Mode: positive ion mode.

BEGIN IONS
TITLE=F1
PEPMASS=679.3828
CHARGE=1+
109.1010 28 C8H13+
123.0438 20 C7H7O2+
155.0698 21 C8H11O3+
187.1477 19 C14H19+
189.1634 37 C14H21+
319.1529 18 C18H23O5+
343.2256 100 C22H31O3+
361.2362 53 C22H33O4+
465.1306 33
609.2593 30
END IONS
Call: Best ion formula, uncertain: C40H55O9+. Observed at 6.6 min.

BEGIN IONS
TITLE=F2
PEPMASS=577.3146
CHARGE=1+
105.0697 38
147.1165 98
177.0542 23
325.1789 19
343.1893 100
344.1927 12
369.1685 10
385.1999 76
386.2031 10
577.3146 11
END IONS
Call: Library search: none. Candidate ion formulas, none certain: C35H45O7+ (score 0.75, explains 89%). If C35H45O7+: main product ions: 385.1999 C23H29O5+, 369.1685 C22H25O5+, 343.1893 C21H27O4+, 325.1789 C21H25O3+, 177.0542 C10H9O3+, 147.1165 C11H15+, 105.0697 C8H9+. Observed at 6.6 min.

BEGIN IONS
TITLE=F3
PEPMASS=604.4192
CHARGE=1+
60.0445 71 C2H6NO+
230.9821 4
282.2785 17 C18H36NO+
300.2888 13 C18H38NO2+
310.0603 5
313.0597 9
325.0597 7
334.1579 4
586.4092 8 C35H56NO6+
604.4193 100 C35H58NO7+ (precursor)
END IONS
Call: Best ion formula, uncertain: C35H58NO7+. Observed at 7.6 min.

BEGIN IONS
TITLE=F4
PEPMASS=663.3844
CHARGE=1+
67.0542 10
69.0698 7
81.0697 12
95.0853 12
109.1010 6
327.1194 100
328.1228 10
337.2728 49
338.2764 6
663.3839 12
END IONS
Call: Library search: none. Candidate ion formulas, none certain: C38H56NaO8+ (score 0.10, explains 96%). Fragments with one fitting formula: 109.1010 C8H13+, 95.0853 C7H11+, 81.0697 C6H9+, 69.0698 C5H9+, 67.0542 C5H7+. Observed at 8.0 min.

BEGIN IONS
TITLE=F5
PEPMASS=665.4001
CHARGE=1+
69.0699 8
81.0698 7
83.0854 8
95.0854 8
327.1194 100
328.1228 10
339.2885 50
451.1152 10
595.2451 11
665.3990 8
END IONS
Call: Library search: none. Formula: undetermined. Fragments with one fitting formula: 95.0854 C7H11+, 83.0854 C6H11+, 81.0698 C6H9+, 69.0699 C5H9+. Observed at 8.4 min.

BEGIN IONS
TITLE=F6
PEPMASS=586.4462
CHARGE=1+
62.0601 11
81.0698 6 C6H9+
165.0543 21 C9H9O3+
211.0598 6 C10H11O5+
287.1635 100 C18H23O3+
288.1670 10
304.2628 5 C20H34NO+
305.2659 5
306.2782 10 C20H36NO+
307.2820 10
END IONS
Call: Best ion formula, uncertain: C36H60NO5+. Observed at 9.7 min.

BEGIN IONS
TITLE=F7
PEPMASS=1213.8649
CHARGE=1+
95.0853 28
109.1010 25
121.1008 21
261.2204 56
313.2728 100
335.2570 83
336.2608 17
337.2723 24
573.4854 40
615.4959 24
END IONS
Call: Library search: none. Formula: undetermined. Fragments with one fitting formula: 121.1008 C9H13+, 109.1010 C8H13+, 95.0853 C7H11+. Observed at 11.3 min.

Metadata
Organism or sample type: Alternaria
Instrument: Q Exactive
Preparation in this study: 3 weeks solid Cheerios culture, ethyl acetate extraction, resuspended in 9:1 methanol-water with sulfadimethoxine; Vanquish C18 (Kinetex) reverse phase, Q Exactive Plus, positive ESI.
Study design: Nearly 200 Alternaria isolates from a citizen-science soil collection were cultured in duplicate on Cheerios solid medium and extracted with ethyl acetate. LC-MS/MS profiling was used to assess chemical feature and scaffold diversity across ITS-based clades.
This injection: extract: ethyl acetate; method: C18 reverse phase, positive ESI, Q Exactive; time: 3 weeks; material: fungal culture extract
Project: Chemical and Genetic Fungal Diversity
